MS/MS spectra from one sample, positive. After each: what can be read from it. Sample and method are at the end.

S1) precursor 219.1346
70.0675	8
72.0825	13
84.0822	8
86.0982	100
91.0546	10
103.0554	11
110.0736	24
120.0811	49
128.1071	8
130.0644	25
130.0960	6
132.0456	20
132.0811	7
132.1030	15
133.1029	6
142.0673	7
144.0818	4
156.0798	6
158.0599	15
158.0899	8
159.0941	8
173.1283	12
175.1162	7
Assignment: Likely formula C9H18N2O4 ([M+H]+, ion C9H19N2O4+). Some main peaks are unassigned, so the spectrum may be mixed. Eluted at 0.5 min.

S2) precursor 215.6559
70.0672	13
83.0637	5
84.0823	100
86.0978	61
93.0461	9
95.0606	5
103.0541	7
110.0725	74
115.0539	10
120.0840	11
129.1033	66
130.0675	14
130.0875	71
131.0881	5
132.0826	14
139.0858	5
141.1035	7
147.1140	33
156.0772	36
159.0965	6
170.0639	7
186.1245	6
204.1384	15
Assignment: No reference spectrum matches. No confident formula. Eluted at 0.6 min.

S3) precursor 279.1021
61.0129	6
70.0660	13	C4H8N+
84.0455	78	C4H6NO+
84.0821	16
86.0976	9	C5H12N+
87.0278	6
102.0577	17
103.0563	7
104.0535	52	C4H10NS+
110.0728	16
120.0823	54
122.0607	12	C7H8NO+
129.1013	11
130.0514	26
130.0889	14
133.0321	100	C5H9O2S+ from *C(CCSC)C(=O)O
136.0763	10
140.0338	8	C6H6NO3+
147.1145	8
150.0596	57	C5H12NO2S+ from *NC(CCSC)C(=O)O
158.0918	7
167.0830	7	C8H11N2O2+
168.0662	61	C8H10NO3+
170.0609	7
175.1198	12
185.0962	6
197.1310	5
216.0693	12	C9H14NO3S+ (CH5NO2 lost)
Assignment: Likely gamma-Glutamylmethionine, CSCCC(NC(=O)CCC(N)C(=O)O)C(=O)O (C10H18N2O5S, [M+H]+). Class: Carboxylic acids and derivatives. Estimated probability 0.77. Eluted at 0.5 min.
Structure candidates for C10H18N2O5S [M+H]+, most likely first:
gamma-Glutamylmethionine, CSCCC(NC(=O)CCC(N)C(=O)O)C(=O)O, p=77%
none of these, p=23%

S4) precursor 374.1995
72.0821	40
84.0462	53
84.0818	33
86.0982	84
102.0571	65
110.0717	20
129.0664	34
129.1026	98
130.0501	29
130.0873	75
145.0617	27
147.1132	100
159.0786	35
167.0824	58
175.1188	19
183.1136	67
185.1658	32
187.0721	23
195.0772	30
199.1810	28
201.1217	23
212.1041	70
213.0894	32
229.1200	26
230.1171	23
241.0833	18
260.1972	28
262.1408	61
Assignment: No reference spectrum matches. No confident formula. Small ions: 147.1132 C6H15N2O2+, 130.0873 C6H12NO2+, 130.0501 C5H8NO3+, 84.0818 C5H10N+. Eluted at 0.5 min.

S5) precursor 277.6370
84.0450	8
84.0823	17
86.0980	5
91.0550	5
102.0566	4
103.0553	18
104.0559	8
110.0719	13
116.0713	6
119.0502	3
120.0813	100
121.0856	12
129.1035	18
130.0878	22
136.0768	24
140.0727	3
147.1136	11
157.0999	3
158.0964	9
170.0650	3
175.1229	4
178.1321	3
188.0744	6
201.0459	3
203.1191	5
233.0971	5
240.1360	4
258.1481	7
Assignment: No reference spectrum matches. No confident formula. Eluted at 0.7 min.

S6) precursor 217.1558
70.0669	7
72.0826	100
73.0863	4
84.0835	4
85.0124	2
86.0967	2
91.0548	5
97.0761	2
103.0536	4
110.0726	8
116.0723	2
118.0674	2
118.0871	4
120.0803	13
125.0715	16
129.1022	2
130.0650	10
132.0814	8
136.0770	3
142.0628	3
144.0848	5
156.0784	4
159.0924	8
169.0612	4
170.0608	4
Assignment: Ion formula C10H21N2O3+; adduct and structure open. This scan alone may not settle the call. Some main peaks are unassigned, so the spectrum may be mixed. Eluted at 0.4 min.

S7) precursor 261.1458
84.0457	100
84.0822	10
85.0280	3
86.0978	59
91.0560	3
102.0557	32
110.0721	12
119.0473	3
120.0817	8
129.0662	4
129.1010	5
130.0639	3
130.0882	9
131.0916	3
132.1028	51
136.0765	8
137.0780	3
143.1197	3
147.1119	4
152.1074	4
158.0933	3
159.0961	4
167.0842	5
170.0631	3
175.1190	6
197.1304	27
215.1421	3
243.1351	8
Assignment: Best ion formula, uncertain: C11H21N2O5+. This scan alone may not settle the call. Eluted at 0.7 min.

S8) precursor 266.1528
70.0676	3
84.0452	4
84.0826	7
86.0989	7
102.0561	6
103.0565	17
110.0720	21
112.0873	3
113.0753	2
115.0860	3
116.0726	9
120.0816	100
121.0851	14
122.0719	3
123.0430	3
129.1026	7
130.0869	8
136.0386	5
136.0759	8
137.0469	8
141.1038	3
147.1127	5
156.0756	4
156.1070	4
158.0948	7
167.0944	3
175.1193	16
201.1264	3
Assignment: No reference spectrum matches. Tentative formulas, best first: C18H20NO+ (score 0.43, explains 31%). Small ions: 147.1127 C6H15N2O2+, 102.0561 C4H8NO2+. Eluted at 0.4 min.

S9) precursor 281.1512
72.0820	3
84.0472	2
84.0828	4
86.0982	4
91.0550	15	C7H7+
103.0551	2
110.0712	6
116.0728	2
118.0640	2
119.0507	19
120.0829	4
129.1026	6
130.0883	4
136.0765	100
137.0796	6
175.1203	3
Assignment: Likely formula C14H20N2O4 ([M+H]+, ion C14H21N2O4+). Class: Carboxylic acids and derivatives. This scan alone may not settle the call. Estimated probability 0.90. Eluted at 0.7 min.
Structure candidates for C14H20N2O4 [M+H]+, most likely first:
Val-Tyr, CC(C)C(N)C(=O)NC(Cc1ccc(O)cc1)C(=O)O, p=30%
CCCC(N)C(=O)NC(Cc1ccc(O)cc1)C(=O)O, p=4%
none of these, p=66%

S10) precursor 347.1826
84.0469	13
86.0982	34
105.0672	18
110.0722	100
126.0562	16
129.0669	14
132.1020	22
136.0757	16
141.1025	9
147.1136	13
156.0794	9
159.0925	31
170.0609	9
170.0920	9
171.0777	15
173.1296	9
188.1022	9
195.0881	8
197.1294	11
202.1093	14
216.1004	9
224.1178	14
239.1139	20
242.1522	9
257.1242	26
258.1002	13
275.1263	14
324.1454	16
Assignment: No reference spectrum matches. No confident formula. Small ions: 126.0562 C6H8NO2+. Eluted at 0.8 min.

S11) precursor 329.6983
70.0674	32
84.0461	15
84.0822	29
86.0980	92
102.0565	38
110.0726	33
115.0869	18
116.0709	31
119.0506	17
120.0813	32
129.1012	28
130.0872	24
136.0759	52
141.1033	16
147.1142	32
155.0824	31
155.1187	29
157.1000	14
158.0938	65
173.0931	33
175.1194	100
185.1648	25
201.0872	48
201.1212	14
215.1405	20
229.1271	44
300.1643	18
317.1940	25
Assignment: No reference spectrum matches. No confident formula. Small ions: 116.0709 C5H10NO2+, 115.0869 C5H11N2O+. Eluted at 0.8 min.

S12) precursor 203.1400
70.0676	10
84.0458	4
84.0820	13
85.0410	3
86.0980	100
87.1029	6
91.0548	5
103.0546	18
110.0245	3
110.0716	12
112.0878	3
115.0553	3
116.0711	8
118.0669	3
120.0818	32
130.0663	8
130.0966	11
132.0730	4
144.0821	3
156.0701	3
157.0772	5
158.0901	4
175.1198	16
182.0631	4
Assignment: Likely formula C9H18N2O3 ([M+H]+, ion C9H19N2O3+). Some main peaks are unassigned, so the spectrum may be mixed. Eluted at 0.4 min.

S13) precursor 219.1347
60.0477	19
69.0724	7
70.0663	14	C4H8N+
72.0818	5	C4H10N+
86.0980	100
91.0565	10
103.0563	14
110.0722	46
111.0708	6
115.0540	6
120.0817	80
128.1098	7
130.0650	26	C9H8N+ (H11NO4 lost)
130.0960	10
131.0711	7
132.0440	12
132.0820	16
132.1029	26	C6H14NO2+ (C3H5NO2 lost)
142.0641	5
146.0595	4
156.0782	29
157.0781	7
158.0620	29
158.0885	6
173.1278	21
175.0866	5
175.1210	7
Assignment: Likely formula C9H18N2O4 ([M+H]+, ion C9H19N2O4+). Estimated probability 0.97. Eluted at 0.5 min.
Structure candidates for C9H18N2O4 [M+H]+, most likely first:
Serylleucine, CC(C)CC(NC(=O)C(N)CO)C(=O)O, p=19%
Ser-Ile, CCC(C)C(NC(=O)C(N)CO)C(=O)O, p=6%
Leu-Ser, CC(C)CC(N)C(=O)NC(CO)C(=O)O, p=3%
none of these, p=72%

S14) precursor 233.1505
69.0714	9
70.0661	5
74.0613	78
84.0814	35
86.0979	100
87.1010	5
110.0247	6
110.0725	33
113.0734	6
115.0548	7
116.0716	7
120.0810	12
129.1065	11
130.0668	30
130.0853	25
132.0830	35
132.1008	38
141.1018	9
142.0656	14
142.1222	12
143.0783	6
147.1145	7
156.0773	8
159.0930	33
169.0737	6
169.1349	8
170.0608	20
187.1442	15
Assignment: Best ion formula, uncertain: C10H21N2O4+. This scan alone may not settle the call. Eluted at 0.6 min.

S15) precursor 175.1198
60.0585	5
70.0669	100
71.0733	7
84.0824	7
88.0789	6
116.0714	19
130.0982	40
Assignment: Likely Arginine, NC(N)=NCCCC(N)C(=O)O (C6H14N4O2, [M+H]+). Some main peaks are unassigned, so the spectrum may be mixed. Eluted at 0.2 min.

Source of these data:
Source: Mus musculus
MS platform: impact
Method: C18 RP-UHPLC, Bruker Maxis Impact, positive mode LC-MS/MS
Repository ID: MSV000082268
